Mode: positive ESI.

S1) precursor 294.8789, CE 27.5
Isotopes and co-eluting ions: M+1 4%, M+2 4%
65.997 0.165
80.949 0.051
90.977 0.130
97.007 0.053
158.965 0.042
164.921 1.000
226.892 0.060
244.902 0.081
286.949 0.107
Reads as inorganic or metal-containing ion. RT 34.2 min.

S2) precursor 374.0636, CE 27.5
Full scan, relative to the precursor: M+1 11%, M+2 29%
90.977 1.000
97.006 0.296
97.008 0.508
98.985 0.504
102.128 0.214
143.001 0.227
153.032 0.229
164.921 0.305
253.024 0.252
Reads as inorganic or metal-containing ion. A better scan would help confirm this. RT 34.2 min.

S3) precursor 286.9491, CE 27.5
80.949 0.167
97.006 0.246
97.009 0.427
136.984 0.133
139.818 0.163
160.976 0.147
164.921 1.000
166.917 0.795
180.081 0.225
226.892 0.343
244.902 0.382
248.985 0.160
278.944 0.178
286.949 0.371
Reads as inorganic or metal-containing ion. The spectrum may be mixed. RT 34.2 min.

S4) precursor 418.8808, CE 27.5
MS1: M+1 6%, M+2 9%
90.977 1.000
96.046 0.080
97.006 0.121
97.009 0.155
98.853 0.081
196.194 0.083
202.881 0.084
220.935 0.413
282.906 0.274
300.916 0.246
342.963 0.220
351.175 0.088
Reads as inorganic or metal-containing ion. RT 34.2 min.

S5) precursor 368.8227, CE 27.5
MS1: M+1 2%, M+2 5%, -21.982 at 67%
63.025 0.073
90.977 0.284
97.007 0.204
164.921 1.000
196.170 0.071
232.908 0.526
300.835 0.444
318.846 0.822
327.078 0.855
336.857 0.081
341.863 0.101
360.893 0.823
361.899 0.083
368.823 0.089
Reads as inorganic or metal-containing ion. RT 34.2 min.

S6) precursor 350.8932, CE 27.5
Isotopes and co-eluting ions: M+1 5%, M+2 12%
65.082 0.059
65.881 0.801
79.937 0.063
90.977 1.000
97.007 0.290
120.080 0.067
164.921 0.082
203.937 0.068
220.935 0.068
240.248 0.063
Reads as inorganic or metal-containing ion. A better scan would help confirm this. RT 34.2 min.

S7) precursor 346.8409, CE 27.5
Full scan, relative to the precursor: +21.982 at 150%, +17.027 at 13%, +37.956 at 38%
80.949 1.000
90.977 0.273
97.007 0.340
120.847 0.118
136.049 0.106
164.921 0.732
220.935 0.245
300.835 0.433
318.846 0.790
Reads as inorganic or metal-containing ion. RT 34.2 min.

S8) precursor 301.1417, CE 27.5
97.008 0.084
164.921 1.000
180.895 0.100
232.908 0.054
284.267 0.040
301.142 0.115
Ion formula C16H22NaO4+; adduct and structure open. This ion alone may not settle the call. Some main peaks are unassigned, so the spectrum may be mixed. The spectrum may be mixed. RT 34.2 min.

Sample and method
Organism or sample type: Homo sapiens
Acquired on: Thermo Q Exactive Orbitrap
Sample metadata: strain: TERT-hWA; extract: hexane phase; method: hexane phase; reversed phase C18; positive mode; time: day 12; treatment: adipogenic differentiation cocktail; material: Adipocyte spheroids
Project: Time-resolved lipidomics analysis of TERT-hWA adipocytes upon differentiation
